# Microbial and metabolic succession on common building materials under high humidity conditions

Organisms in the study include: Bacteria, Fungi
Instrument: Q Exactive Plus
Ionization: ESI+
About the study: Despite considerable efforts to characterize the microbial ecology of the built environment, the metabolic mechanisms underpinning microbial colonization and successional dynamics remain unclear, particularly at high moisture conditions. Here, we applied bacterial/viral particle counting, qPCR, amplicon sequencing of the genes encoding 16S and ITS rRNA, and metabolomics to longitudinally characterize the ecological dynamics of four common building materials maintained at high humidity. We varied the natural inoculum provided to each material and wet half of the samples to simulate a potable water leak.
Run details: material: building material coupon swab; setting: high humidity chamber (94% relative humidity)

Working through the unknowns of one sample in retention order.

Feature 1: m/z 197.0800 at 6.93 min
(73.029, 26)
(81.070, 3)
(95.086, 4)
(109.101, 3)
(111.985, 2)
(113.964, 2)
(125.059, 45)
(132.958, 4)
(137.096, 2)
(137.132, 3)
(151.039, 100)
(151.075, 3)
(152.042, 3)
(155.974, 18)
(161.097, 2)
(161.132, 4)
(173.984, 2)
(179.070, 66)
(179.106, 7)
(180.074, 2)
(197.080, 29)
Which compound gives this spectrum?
Tentatively beta-Hydroxypropiovanillone, COc1cc(C(=O)CCO)ccc1O (C10H12O4, [M+H]+). Class: Organooxygen compounds. Estimated probability 0.55.
Assigned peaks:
  197.080 C10H13O4+ (precursor)
  179.070 C10H11O3+ loss of H2O
  151.039 C8H7O3+ loss of C2H6O
  125.059 C7H9O2+ loss of C3H4O2
  73.029 C3H5O2+
Possible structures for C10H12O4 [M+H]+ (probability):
  beta-Hydroxypropiovanillone, COc1cc(C(=O)CCO)ccc1O, p=0.55
  3-hydroxy-1-(3-hydroxy-4-methoxyphenyl)propan-1-one, COc1ccc(C(=O)CCO)cc1O, p=0.03
  none of these, p=0.42

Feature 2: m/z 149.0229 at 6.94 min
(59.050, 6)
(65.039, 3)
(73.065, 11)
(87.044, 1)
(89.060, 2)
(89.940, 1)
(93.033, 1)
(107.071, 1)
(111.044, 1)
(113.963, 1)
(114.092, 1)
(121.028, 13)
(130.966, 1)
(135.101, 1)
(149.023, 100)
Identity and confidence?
Ion formula C8H5O3+; adduct and structure open. May be an in-source fragment.

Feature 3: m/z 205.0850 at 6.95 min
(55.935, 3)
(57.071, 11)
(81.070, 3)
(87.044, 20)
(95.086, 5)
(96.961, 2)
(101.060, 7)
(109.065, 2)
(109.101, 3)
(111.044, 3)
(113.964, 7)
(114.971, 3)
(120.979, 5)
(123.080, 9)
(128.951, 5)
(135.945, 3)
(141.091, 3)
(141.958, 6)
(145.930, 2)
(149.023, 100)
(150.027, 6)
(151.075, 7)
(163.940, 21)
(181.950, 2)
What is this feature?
Tentatively Monobutyl phthalate, CCCCOC(=O)c1ccccc1C(=O)O (C12H14O4, [M+H-H2O]+). Estimated probability 0.62.
Assigned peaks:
  151.075 C9H11O2+ loss of C3H2O
  149.023 C8H5O3+ loss of C4H8
  123.080 C8H11O+ loss of C4H2O2
  101.060 C5H9O2+
  87.044 C4H7O2+
  57.071 C4H9+
Possible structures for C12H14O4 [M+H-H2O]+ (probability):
  Monobutyl phthalate, CCCCOC(=O)c1ccccc1C(=O)O, p=0.62
  none of these, p=0.38

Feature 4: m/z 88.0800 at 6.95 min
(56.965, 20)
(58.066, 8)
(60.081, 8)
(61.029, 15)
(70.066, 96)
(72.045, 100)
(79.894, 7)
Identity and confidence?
Not annotated.

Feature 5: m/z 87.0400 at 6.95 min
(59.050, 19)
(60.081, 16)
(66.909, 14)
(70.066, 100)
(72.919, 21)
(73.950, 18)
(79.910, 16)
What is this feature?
Unassigned.

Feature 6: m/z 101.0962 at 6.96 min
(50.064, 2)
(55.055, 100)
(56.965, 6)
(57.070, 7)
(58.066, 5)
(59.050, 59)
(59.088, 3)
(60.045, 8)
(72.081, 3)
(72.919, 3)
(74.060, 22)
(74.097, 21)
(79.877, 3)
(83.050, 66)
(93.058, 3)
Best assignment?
C6H13O+; most likely C6H12O as [M+H]+. No structure assigned. Estimated probability 0.72.
Assigned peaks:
  59.050 C3H7O+ loss of C3H6
  57.070 C4H9+ loss of C2H4O
  55.055 C4H7+ loss of C2H6O
Possible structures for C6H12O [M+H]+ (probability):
  Methyl isobutyl ketone, CC(=O)CC(C)C, p=0.46
  none of these, p=0.54

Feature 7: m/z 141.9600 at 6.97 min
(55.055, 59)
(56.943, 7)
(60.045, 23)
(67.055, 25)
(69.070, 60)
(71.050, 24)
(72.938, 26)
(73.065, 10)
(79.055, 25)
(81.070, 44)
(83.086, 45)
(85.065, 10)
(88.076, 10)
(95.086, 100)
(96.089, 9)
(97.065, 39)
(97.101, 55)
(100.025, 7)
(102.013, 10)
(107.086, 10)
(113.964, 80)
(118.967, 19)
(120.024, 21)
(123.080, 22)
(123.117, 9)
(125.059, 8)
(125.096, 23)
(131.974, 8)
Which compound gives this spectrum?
Unknown.

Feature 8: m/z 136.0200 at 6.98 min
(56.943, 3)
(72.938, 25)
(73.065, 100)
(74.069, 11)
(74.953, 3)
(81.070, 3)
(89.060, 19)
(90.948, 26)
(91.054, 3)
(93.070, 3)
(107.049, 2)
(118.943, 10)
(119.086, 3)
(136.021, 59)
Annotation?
No confident match or formula.

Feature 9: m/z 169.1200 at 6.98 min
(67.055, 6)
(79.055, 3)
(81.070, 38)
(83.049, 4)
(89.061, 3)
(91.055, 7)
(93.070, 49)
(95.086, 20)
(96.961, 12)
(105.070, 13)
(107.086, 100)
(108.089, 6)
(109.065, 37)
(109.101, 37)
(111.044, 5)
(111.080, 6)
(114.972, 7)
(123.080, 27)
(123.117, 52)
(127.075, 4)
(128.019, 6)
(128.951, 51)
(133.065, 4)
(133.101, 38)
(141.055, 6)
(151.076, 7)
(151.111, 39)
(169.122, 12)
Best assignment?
C10H17O2+; most likely C10H16O2 as [M+H]+. No structure assigned. Estimated probability 0.86.
Assigned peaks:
  169.122 C10H17O2+ (precursor)
  151.111 C10H15O+ loss of H2O
  133.101 C10H13+ loss of 2 H2O
  123.117 C9H15+ loss of CH2O2
  123.080 C8H11O+ loss of C2H6O
  111.080 C7H11O+ loss of C3H6O
  111.044 C6H7O2+ loss of C4H10
  109.101 C8H13+ loss of C2H4O2
  109.065 C7H9O+ loss of C3H8O
  107.086 C8H11+ loss of C2H6O2
  105.070 C8H9+ loss of C2H8O2
  95.086 C7H11+ loss of C3H6O2
  93.070 C7H9+ loss of C3H8O2
  91.055 C7H7+ loss of C3H10O2
  81.070 C6H9+ loss of C4H8O2
  67.055 C5H7+

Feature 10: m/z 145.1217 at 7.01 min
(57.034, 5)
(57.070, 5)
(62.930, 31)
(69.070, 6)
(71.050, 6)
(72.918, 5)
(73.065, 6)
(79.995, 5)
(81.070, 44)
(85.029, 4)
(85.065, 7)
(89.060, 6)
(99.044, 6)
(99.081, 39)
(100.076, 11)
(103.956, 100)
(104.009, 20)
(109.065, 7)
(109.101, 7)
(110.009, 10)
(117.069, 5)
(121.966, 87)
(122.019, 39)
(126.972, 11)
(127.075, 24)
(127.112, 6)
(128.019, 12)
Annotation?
C8H17O2+; most likely C8H16O2 as [M+H]+. No structure assigned. Some main peaks are unassigned, so the spectrum may be mixed.

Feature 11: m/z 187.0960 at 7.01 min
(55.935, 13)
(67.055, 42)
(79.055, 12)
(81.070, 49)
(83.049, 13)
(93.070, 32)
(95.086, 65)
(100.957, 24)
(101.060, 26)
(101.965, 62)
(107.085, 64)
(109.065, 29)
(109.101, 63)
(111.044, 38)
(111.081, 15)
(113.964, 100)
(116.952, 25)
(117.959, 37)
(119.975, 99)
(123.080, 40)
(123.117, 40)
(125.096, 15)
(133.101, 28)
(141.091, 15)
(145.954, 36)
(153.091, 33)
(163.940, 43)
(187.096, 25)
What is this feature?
Ion formula C9H15O4+; adduct and structure open. Estimated probability 0.99.
Assigned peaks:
  187.096 C9H15O4+ (precursor)
  141.091 C8H13O2+ loss of CH2O2
  125.096 C8H13O+ loss of CH2O3
  123.080 C8H11O+ loss of CH2O2 + H2O
  111.081 C7H11O+ loss of C2H4O3
  111.044 C6H7O2+ loss of C3H8O2
  109.101 C8H13+ loss of CH2O4
  109.065 C7H9O+ loss of C2H6O3
  107.085 C8H11+ loss of CH4O4
  101.060 C5H9O2+ loss of C4H6O2
  95.086 C7H11+ loss of C2H4O4
  93.070 C7H9+ loss of C2H6O4
  83.049 C5H7O+
  81.070 C6H9+
  79.055 C6H7+
  67.055 C5H7+

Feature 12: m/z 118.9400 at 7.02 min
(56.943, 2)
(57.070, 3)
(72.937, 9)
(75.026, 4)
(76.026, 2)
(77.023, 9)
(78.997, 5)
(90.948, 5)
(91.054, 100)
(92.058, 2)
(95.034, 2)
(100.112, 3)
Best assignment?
Unknown.

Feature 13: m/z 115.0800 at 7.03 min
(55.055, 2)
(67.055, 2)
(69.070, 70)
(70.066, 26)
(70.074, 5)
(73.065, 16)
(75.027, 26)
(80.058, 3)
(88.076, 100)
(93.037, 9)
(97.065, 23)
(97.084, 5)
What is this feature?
No confident match or formula.

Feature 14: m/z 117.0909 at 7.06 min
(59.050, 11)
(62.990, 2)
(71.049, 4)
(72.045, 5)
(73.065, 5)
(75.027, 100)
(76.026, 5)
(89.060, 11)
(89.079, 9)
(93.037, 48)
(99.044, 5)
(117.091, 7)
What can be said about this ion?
C6H13O2+; most likely C6H12O2 as [M+H]+. No structure assigned. Some main peaks are unassigned, so the spectrum may be mixed.

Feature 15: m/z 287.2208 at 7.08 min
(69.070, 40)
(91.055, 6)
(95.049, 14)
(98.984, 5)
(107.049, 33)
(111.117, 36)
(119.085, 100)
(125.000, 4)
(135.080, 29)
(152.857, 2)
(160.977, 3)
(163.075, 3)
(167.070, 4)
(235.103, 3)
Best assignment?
Likely 2,2,4-Trimethyl-1,3-pentadienol diisobutyrate, CC(C)C(=O)OCC(C)(C)C(OC(=O)C(C)C)C(C)C (C16H30O4, [M+H]+). Estimated probability 0.81.
Assigned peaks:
  135.080 C9H11O+
  119.085 C9H11+
  111.117 C8H15+
  107.049 C7H7O+
  95.049 C6H7O+
  91.055 C7H7+
  69.070 C5H9+
Possible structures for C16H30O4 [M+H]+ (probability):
  2,2,4-Trimethyl-1,3-pentadienol diisobutyrate, CC(C)C(=O)OCC(C)(C)C(OC(=O)C(C)C)C(C)C, p=0.81
  none of these, p=0.19
